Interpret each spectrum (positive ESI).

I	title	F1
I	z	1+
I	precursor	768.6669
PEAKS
81.0700   272 [C6H9+]
93.0701   66 [C7H9+]
95.0857   203 [C7H11+]
107.0856   94 [C8H11+]
109.1014   138 [C8H13+]
121.1014   94 [C9H13+]
123.1169   96 [C9H15+]
149.1327   95 [C11H17+]
151.0755   999 [C9H11O2+]
191.1068   78 [C12H15O2+]
Result: C53H86NO2+; most likely C53H82O2 as [M+NH4]+. No structure assigned. Likely class: Prenol lipids. It comes off at 7.6 min. Energy setting: 30.
Structure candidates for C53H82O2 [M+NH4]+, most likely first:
  plastochromanol 8, CC(C)=CCCC(C)=CCCC(C)=CCCC(C)=CCCC(C)=CCCC(C)=CCCC(C)=CCCC(C)=CCCC1(C)CCc2cc(O)c(C)c(C)c2O1 (0.25)
  plastoquinol-9, CC(C)=CCCC(C)=CCCC(C)=CCCC(C)=CCCC(C)=CCCC(C)=CCCC(C)=CCCC(C)=CCCC(C)=CCc1cc(O)c(C)c(C)c1O (0.22)
  other (0.53)

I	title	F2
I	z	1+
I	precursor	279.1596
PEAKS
149.0236   999 [C8H5O3+]
205.0862   17
Result: Tentatively Dibutyl phthalate, CCCCOC(=O)c1ccccc1C(=O)OCCCC or a related isomer (C16H22O4, [M+H]+). It comes off at 7.6 min. Energy setting: 30.
Structure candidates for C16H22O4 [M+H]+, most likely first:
  Dibutyl phthalate, CCCCOC(=O)c1ccccc1C(=O)OCCCC (0.47)
  Diisobutyl phthalate, CC(C)COC(=O)c1ccccc1C(=O)OCC(C)C (0.06)
  Octyl hydrogen phthalate, CCCCCCCCOC(=O)c1ccccc1C(=O)O (0.05)
  other (0.42)

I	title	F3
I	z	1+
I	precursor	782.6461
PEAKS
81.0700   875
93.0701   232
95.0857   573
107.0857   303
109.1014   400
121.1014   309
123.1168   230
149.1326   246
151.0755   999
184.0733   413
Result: Fragments with one fitting formula: 151.0755 C9H11O2+, 149.1326 C11H17+, 123.1168 C9H15+, 121.1014 C9H13+, 109.1014 C8H13+, 107.0857 C8H11+, 95.0857 C7H11+, 93.0701 C7H9+, 81.0700 C6H9+. Formula: undetermined. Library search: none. It comes off at 7.6 min. Energy setting: 30.

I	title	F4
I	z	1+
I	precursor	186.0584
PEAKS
93.0574   11 [C6H7N+•]
106.0653   64 [C7H8N+ (CH4O2S lost)]
168.0478   22 [C8H10NOS+ (H2O lost)]
186.0583   999 [C8H12NO2S+ (precursor)]
Result: Tentative composition C8H12NO2S+. This spectrum alone may not be enough to confirm it. It comes off at 7.6 min. Energy setting: 30.

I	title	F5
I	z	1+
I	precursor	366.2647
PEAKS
88.0759   48 [C4H10NO+]
88.1122   999 [C5H14N+]
246.7864   14
304.1876   16
304.2220   30
Result: Tentative composition C21H36NO4+. It comes off at 7.6 min. Energy setting: 30.

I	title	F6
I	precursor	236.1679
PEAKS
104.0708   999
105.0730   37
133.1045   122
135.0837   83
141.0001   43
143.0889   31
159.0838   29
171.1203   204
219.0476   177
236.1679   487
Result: Tentative formulas, best first: C11H26NO2S+, score 0.75. Under C11H26NO2S+: main product ions: 171.1203 C10H19S+, 135.0837 C6H15OS+, 133.1045 C7H17S+, 104.0708 C4H10NO2+. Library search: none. It comes off at 7.7 min. Energy setting: 30.

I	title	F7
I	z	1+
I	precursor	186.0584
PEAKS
93.0574   9 [C6H7N+•]
106.0653   59 [C7H8N+ (CH4O2S lost)]
168.0477   23 [C8H10NOS+ (H2O lost)]
186.0583   999 [C8H12NO2S+ (precursor)]
Result: Tentative composition C8H12NO2S+. This spectrum alone may not be enough to confirm it. It comes off at 7.6 min. Energy setting: 30.

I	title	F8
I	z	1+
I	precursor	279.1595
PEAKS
149.0235   999 [C8H5O3+]
205.0864   17
Result: Tentatively Dibutyl phthalate, CCCCOC(=O)c1ccccc1C(=O)OCCCC or a related isomer (C16H22O4, [M+H]+). It comes off at 7.7 min. Energy setting: 30.
Structure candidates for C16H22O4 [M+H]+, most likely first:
  Dibutyl phthalate, CCCCOC(=O)c1ccccc1C(=O)OCCCC (0.48)
  Diisobutyl phthalate, CC(C)COC(=O)c1ccccc1C(=O)OCC(C)C (0.06)
  Octyl hydrogen phthalate, CCCCCCCCOC(=O)c1ccccc1C(=O)O (0.06)
  MEHP, CCCCC(CC)COC(=O)c1ccccc1C(=O)O (0.03)
  other (0.37)

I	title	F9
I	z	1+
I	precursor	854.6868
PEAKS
81.0701   306 [C6H9+]
83.0857   999 [C6H11+]
95.0857   162 [C7H11+]
97.1013   154 [C7H13+]
109.1013   100 [C8H13+]
139.1483   75 [C10H19+]
147.1170   78 [C11H15+]
255.2109   185 [C19H27+]
395.3676   243 [C29H47+]
713.6454   703 [C47H85O4+]
Result: Tentative composition C53H92NO7+. This spectrum alone may not be enough to confirm it. It comes off at 7.7 min. Energy setting: 30.
Structure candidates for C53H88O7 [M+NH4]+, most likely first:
  C=C(C)C(CC)CCC(C)C1CCC2C3CC=C4CC(OC5OC(COC(=O)CCCCCCCC=CCC=CCCCCC)C(O)C(O)C5O)CCC4(C)C3CCC12C (0.06)
  CCCCCCC=CCC=CCCCCCCCC(=O)OCC1OC(OC2CCC3(C)C(=CCC4C3CCC3(C)C(C(C)C=CC(C)C(C)C)CCC43)C2)C(O)C(O)C1O (0.04)
  other (0.90)

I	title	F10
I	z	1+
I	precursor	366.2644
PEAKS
88.0757   73 [C4H10NO+]
88.1122   999 [C5H14N+]
218.1525   32
232.7707   15
Result: Tentative composition C21H36NO4+. It comes off at 7.6 min. Energy setting: 30.

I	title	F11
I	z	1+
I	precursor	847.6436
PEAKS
211.8994   12
211.9250   7
216.8473   5
465.2823   40 [C24H42NaO7+]
847.6430   999 [C52H88NaO7+ (precursor)]
Result: [M+Na]+ of C52H88O7; probably CCCCCC=CCC=CCCCCCCCC(=O)OCC1OC(OC2CCC3(C)C(=CCC4C3CCC3(C)C(C(C)CCC(C)C(C)C)CCC43)C2)C(O)C(O)C1O or a near isomer. It comes off at 7.6 min. Energy setting: 30.
Structure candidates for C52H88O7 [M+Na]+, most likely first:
  CCCCCC=CCC=CCCCCCCCC(=O)OCC1OC(OC2CCC3(C)C(=CCC4C3CCC3(C)C(C(C)CCC(C)C(C)C)CCC43)C2)C(O)C(O)C1O (0.42)
  CCCCCCCC=CCCCCCCCC(=O)OCC1OC(OC2CCC3(C)C(=CCC4C3CCC3(C)C(C(C)C=CC(CC)C(C)C)CCC43)C2)C(O)C(O)C1O (0.04)
  other (0.54)

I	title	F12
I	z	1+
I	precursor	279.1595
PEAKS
149.0236   999 [C8H5O3+]
205.0864   21
Result: Tentatively Dibutyl phthalate, CCCCOC(=O)c1ccccc1C(=O)OCCCC or a related isomer (C16H22O4, [M+H]+). It comes off at 7.6 min. Energy setting: 30.
Structure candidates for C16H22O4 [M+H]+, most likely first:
  Dibutyl phthalate, CCCCOC(=O)c1ccccc1C(=O)OCCCC (0.47)
  Diisobutyl phthalate, CC(C)COC(=O)c1ccccc1C(=O)OCC(C)C (0.06)
  Octyl hydrogen phthalate, CCCCCCCCOC(=O)c1ccccc1C(=O)O (0.05)
  other (0.42)

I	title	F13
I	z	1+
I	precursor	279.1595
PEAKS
149.0236   999 [C8H5O3+]
205.0862   20
Result: Tentatively Dibutyl phthalate, CCCCOC(=O)c1ccccc1C(=O)OCCCC or a related isomer (C16H22O4, [M+H]+). It comes off at 7.6 min. Energy setting: 30.
Structure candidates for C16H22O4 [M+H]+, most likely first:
  Dibutyl phthalate, CCCCOC(=O)c1ccccc1C(=O)OCCCC (0.47)
  Diisobutyl phthalate, CC(C)COC(=O)c1ccccc1C(=O)OCC(C)C (0.06)
  Octyl hydrogen phthalate, CCCCCCCCOC(=O)c1ccccc1C(=O)O (0.05)
  other (0.42)

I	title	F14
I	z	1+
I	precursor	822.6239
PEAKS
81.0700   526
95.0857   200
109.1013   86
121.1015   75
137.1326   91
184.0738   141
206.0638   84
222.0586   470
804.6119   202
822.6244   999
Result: Neutral losses: H2O to 804.6119. Fragments with one fitting formula: 137.1326 C10H17+, 121.1015 C9H13+, 109.1013 C8H13+, 95.0857 C7H11+, 81.0700 C6H9+. Formula: undetermined. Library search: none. It comes off at 7.6 min. Energy setting: 30.

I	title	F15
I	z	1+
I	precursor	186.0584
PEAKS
93.0574   10 [C6H7N+•]
106.0653   63 [C7H8N+ (CH4O2S lost)]
168.0479   22 [C8H10NOS+ (H2O lost)]
186.0583   999 [C8H12NO2S+ (precursor)]
Result: Tentative composition C8H12NO2S+. This spectrum alone may not be enough to confirm it. It comes off at 7.6 min. Energy setting: 30.

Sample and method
Sample origin: Arabidopsis thaliana
Instrument: Thermo Q Exactive HF hybrid Orbitrap
Material: plant tissue
Method: lipidomics, CSH C18, positive mode
Dataset: Arabidopsis Nit1 knockout metabolomics
Repository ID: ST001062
